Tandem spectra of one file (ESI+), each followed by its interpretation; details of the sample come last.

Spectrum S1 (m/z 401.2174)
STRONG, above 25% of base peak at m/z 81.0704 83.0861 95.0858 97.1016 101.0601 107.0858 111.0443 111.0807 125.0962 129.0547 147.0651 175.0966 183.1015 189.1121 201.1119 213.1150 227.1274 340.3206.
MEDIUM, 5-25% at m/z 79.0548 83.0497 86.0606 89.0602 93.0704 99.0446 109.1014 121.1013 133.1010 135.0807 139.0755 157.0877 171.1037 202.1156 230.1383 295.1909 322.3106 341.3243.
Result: The ion at 201.1119 would be the monomer if this is a proton-bound dimer. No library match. No confident formula. Fragments with one fitting formula: 129.0547 C6H9O3+, 125.0962 C8H13O+, 121.1013 C9H13+, 111.0807 C7H11O+, 111.0443 C6H7O2+, 109.1014 C8H13+, 107.0858 C8H11+, 101.0601 C5H9O2+, 99.0446 C5H7O2+, 97.1016 C7H13+, 95.0858 C7H11+, 93.0704 C7H9+, 89.0602 C4H9O2+, 86.0606 C4H8NO+, 83.0861 C6H11+, 83.0497 C5H7O+, 81.0704 C6H9+, 79.0548 C6H7+. Possible markers: 89.0602 (polyethylene glycol unit). tR 285 s.

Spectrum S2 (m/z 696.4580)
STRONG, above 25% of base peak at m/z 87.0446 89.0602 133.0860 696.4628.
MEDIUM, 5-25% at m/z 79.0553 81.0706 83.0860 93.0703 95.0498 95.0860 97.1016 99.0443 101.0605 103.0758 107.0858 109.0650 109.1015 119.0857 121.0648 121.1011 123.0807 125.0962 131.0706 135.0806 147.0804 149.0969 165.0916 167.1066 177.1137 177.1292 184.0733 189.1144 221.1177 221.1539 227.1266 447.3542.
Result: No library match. No confident formula. Fragments with one fitting formula: 165.0916 C10H13O2+, 149.0969 C10H13O+, 131.0706 C6H11O3+, 125.0962 C8H13O+, 123.0807 C8H11O+, 121.1011 C9H13+, 121.0648 C8H9O+, 119.0857 C9H11+, 109.1015 C8H13+, 109.0650 C7H9O+, 107.0858 C8H11+, 103.0758 C5H11O2+, 101.0605 C5H9O2+, 99.0443 C5H7O2+, 97.1016 C7H13+, 95.0860 C7H11+, 95.0498 C6H7O+, 93.0703 C7H9+, 89.0602 C4H9O2+, 87.0446 C4H7O2+, 83.0860 C6H11+, 81.0706 C6H9+. Possible markers: 89.0602 (polyethylene glycol unit). tR 282 s.

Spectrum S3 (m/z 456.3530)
STRONG, above 25% of base peak at m/z 89.0602 [C4H9O2+] 133.0860.
MEDIUM, 5-25% at m/z 90.0635 117.0913 [C6H13O2+] 157.1587 [C10H21O+] 177.1121 201.1848 [C12H25O2+] 245.2108 [C14H29O3+] 327.2009 [C14H31O8+] 439.3263 [C22H47O8+ (NH3 lost)].
WEAK, below 5% at m/z 81.0706 83.0861 87.0447 [C4H7O2+] 93.0704 95.0860 107.0706 107.0858 113.1328 134.0893 221.1378 440.3301 447.3474.
Result: [M+NH4]+ of C22H46O8; best candidate, uncertain: CCCCCCCCOCCOCCOCCOCCOCCOCCOCCO. Class: Organooxygen compounds. tR 290 s.
Candidates for C22H46O8 [M+NH4]+, with the chance of each: CCCCCCCCOCCOCCOCCOCCOCCOCCOCCO (50%); CCCCC(CC)COCCOCCOCCOCCOCCOCCOCCO (7%); something else (43%)

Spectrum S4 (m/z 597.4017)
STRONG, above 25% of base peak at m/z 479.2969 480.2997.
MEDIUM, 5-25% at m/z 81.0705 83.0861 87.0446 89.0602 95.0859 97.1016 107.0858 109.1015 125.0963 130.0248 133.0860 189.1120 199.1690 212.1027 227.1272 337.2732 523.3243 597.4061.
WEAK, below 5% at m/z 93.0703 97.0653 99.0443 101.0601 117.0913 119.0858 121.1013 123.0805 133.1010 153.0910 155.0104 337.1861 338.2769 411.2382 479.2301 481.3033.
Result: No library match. No confident formula. Fragments with one fitting formula: 125.0963 C8H13O+, 109.1015 C8H13+, 107.0858 C8H11+, 97.1016 C7H13+, 95.0859 C7H11+, 89.0602 C4H9O2+, 87.0446 C4H7O2+, 83.0861 C6H11+, 81.0705 C6H9+. Possible markers: 89.0602 (polyethylene glycol unit). tR 299 s.

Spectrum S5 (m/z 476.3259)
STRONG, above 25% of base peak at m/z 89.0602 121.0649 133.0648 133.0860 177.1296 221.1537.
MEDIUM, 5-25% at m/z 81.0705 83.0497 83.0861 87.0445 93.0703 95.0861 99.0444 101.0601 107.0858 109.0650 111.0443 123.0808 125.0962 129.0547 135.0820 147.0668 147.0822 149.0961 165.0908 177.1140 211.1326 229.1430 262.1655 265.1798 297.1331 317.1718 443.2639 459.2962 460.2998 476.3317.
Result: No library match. No confident formula. Fragments with one fitting formula: 149.0961 C10H13O+, 147.0668 C7H7N4+, 129.0547 C6H9O3+, 125.0962 C8H13O+, 123.0808 C8H11O+, 121.0649 C8H9O+, 111.0443 C6H7O2+, 109.0650 C7H9O+, 107.0858 C8H11+, 101.0601 C5H9O2+, 99.0444 C5H7O2+, 95.0861 C7H11+, 93.0703 C7H9+, 89.0602 C4H9O2+, 87.0445 C4H7O2+, 83.0861 C6H11+, 83.0497 C5H7O+, 81.0705 C6H9+. Possible markers: 89.0602 (polyethylene glycol unit). tR 279 s.

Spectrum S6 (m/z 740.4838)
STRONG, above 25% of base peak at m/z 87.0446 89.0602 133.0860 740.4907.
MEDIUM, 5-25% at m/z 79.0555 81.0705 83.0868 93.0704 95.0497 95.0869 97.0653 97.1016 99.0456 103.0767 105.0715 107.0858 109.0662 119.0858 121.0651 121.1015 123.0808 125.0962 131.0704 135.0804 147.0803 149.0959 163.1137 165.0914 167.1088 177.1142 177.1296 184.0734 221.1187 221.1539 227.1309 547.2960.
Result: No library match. No confident formula. Fragments with one fitting formula: 131.0704 C6H11O3+, 125.0962 C8H13O+, 123.0808 C8H11O+, 121.1015 C9H13+, 121.0651 C8H9O+, 119.0858 C9H11+, 107.0858 C8H11+, 97.1016 C7H13+, 97.0653 C6H9O+, 95.0497 C6H7O+, 93.0704 C7H9+, 89.0602 C4H9O2+, 87.0446 C4H7O2+, 81.0705 C6H9+. Possible markers: 89.0602 (polyethylene glycol unit). tR 281 s.

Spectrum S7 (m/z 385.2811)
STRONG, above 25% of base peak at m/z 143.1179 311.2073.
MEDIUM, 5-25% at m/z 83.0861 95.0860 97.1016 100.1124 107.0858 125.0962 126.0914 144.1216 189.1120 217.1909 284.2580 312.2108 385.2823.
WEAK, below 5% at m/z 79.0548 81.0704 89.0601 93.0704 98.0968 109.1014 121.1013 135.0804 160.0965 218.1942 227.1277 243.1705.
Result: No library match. Candidate ion formulas, none certain: C19H37N4O4+ (88% of fragment height). Fragments with one fitting formula: 143.1179 C7H15N2O+, 126.0914 C7H12NO+, 125.0962 C8H13O+, 107.0858 C8H11+, 100.1124 C6H14N+, 97.1016 C7H13+, 95.0860 C7H11+, 83.0861 C6H11+. tR 288 s.

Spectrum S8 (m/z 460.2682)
STRONG, above 25% of base peak at m/z 119.0857 135.0805.
MEDIUM, 5-25% at m/z 107.0859 120.0890.
WEAK, below 5% at m/z 89.0602 129.0547 136.0837 147.0652 281.1383 391.1460 415.2113.
Result: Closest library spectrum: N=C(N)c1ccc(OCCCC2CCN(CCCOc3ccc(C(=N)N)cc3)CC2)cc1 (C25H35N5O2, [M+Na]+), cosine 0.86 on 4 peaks; too weak to name it. No confident formula. Fragments with one fitting formula: 119.0857 C9H11+, 107.0859 C8H11+. tR 294 s.

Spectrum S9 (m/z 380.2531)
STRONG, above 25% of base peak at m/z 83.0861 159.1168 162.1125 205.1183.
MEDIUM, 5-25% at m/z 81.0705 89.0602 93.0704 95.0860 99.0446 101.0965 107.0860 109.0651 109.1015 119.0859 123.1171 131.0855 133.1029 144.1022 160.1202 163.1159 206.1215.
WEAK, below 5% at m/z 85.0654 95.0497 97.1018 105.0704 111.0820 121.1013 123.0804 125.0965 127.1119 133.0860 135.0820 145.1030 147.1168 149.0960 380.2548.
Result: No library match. Candidate ion formulas, none certain: C20H34N3O4+ (90% of fragment height). Fragments with one fitting formula: 162.1125 C7H16NO3+, 159.1168 C12H15+, 144.1022 C7H14NO2+, 131.0855 C10H11+, 123.1171 C9H15+, 119.0859 C9H11+, 109.1015 C8H13+, 109.0651 C7H9O+, 107.0860 C8H11+, 101.0965 C6H13O+, 99.0446 C5H7O2+, 95.0860 C7H11+, 93.0704 C7H9+, 89.0602 C4H9O2+, 83.0861 C6H11+, 81.0705 C6H9+. tR 281 s.

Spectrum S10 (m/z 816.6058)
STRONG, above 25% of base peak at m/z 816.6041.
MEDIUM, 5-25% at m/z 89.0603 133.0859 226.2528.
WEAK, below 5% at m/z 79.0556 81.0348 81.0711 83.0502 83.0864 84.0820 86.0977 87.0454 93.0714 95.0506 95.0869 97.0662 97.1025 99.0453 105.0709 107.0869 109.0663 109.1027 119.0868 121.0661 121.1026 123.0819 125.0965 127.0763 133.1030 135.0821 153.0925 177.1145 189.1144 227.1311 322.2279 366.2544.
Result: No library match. No confident formula. Fragments with one fitting formula: 125.0965 C8H13O+, 89.0603 C4H9O2+. Possible markers: 89.0603 (polyethylene glycol unit). tR 278 s.

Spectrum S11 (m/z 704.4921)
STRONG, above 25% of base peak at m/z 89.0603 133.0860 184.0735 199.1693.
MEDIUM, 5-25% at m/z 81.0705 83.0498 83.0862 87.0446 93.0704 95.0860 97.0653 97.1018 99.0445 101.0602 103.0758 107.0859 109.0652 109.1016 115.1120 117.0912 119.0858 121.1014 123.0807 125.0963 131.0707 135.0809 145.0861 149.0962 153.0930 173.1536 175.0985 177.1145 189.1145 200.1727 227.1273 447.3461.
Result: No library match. Candidate ion formulas, none certain: C37H70NO11+ (96% of fragment height). Fragments with one fitting formula: 149.0962 C10H13O+, 145.0861 C7H13O3+, 131.0707 C6H11O3+, 125.0963 C8H13O+, 123.0807 C8H11O+, 121.1014 C9H13+, 119.0858 C9H11+, 117.0912 C6H13O2+, 115.1120 C7H15O+, 109.1016 C8H13+, 109.0652 C7H9O+, 107.0859 C8H11+, 103.0758 C5H11O2+, 101.0602 C5H9O2+, 99.0445 C5H7O2+, 97.1018 C7H13+, 97.0653 C6H9O+, 95.0860 C7H11+, 93.0704 C7H9+, 89.0603 C4H9O2+, 87.0446 C4H7O2+, 83.0862 C6H11+, 83.0498 C5H7O+, 81.0705 C6H9+. Possible markers: 89.0603 (polyethylene glycol unit). tR 297 s.

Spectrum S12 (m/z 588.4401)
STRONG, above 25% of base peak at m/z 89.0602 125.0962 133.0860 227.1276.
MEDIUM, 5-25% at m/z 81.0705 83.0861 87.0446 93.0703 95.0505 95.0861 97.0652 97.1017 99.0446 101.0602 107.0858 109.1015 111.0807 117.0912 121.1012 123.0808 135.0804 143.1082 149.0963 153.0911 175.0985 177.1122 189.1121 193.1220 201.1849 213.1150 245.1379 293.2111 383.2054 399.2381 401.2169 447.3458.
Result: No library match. No confident formula. Fragments with one fitting formula: 149.0963 C10H13O+, 125.0962 C8H13O+, 123.0808 C8H11O+, 121.1012 C9H13+, 117.0912 C6H13O2+, 111.0807 C7H11O+, 109.1015 C8H13+, 107.0858 C8H11+, 101.0602 C5H9O2+, 99.0446 C5H7O2+, 97.1017 C7H13+, 97.0652 C6H9O+, 95.0861 C7H11+, 93.0703 C7H9+, 89.0602 C4H9O2+, 87.0446 C4H7O2+, 83.0861 C6H11+, 81.0705 C6H9+. Possible markers: 89.0602 (polyethylene glycol unit). tR 291 s.

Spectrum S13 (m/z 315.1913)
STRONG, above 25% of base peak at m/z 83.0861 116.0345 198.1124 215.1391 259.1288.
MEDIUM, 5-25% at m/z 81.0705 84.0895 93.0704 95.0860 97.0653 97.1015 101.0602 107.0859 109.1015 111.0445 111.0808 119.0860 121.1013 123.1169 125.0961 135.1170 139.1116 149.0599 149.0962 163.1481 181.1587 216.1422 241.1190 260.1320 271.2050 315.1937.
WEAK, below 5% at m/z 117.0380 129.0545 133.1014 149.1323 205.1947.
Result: Ion formula probably C18H28NaO3+. This ion alone may not settle the call. tR 275 s.

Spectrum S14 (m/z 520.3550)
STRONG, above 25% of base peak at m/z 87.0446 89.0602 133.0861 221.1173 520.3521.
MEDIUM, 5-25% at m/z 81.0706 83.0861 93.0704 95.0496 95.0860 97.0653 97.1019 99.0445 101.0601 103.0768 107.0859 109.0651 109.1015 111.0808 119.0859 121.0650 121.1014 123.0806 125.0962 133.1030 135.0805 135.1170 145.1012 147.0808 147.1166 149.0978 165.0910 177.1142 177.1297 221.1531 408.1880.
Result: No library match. No confident formula. Fragments with one fitting formula: 147.1166 C11H15+, 145.1012 C11H13+, 135.1170 C10H15+, 125.0962 C8H13O+, 123.0806 C8H11O+, 121.1014 C9H13+, 121.0650 C8H9O+, 119.0859 C9H11+, 111.0808 C7H11O+, 109.1015 C8H13+, 109.0651 C7H9O+, 107.0859 C8H11+, 101.0601 C5H9O2+, 99.0445 C5H7O2+, 97.1019 C7H13+, 97.0653 C6H9O+, 95.0860 C7H11+, 95.0496 C6H7O+, 93.0704 C7H9+, 89.0602 C4H9O2+, 87.0446 C4H7O2+, 83.0861 C6H11+, 81.0706 C6H9+. Possible markers: 89.0602 (polyethylene glycol unit). tR 282 s.

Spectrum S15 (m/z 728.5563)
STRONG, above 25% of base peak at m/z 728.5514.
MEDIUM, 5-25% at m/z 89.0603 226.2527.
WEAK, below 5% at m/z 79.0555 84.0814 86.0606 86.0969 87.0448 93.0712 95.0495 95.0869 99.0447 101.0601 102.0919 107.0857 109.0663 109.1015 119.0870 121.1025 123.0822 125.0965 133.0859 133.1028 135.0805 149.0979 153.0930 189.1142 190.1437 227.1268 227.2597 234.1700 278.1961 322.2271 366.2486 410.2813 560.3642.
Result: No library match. No confident formula. Fragments with one fitting formula: 125.0965 C8H13O+, 109.1015 C8H13+, 107.0857 C8H11+, 102.0919 C5H12NO+, 101.0601 C5H9O2+, 99.0447 C5H7O2+, 95.0495 C6H7O+, 89.0603 C4H9O2+, 87.0448 C4H7O2+, 86.0969 C5H12N+, 86.0606 C4H8NO+, 84.0814 C5H10N+. Possible markers: 89.0603 (polyethylene glycol unit), 86.0969 (leucine or isoleucine immonium), 84.0814 (lysine or pipecolate immonium). tR 276 s.

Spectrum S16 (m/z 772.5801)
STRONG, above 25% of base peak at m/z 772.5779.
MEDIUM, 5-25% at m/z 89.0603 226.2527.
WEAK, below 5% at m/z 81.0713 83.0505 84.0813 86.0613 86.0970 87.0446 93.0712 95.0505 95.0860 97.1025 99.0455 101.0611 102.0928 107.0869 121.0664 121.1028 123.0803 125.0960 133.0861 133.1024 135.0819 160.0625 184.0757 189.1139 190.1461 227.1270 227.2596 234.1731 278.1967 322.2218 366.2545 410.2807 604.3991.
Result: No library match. No confident formula. Fragments with one fitting formula: 95.0860 C7H11+, 89.0603 C4H9O2+, 87.0446 C4H7O2+, 86.0970 C5H12N+, 84.0813 C5H10N+. Possible markers: 89.0603 (polyethylene glycol unit), 84.0813 (lysine or pipecolate immonium). tR 276 s.

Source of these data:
Source given for the study: environmental samples
Mass spectrometer: Q Exactive
Study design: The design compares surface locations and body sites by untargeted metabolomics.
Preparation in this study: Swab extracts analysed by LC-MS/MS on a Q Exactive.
Area: back
Material: car surface swab
Title: MS Human habitat Group 3
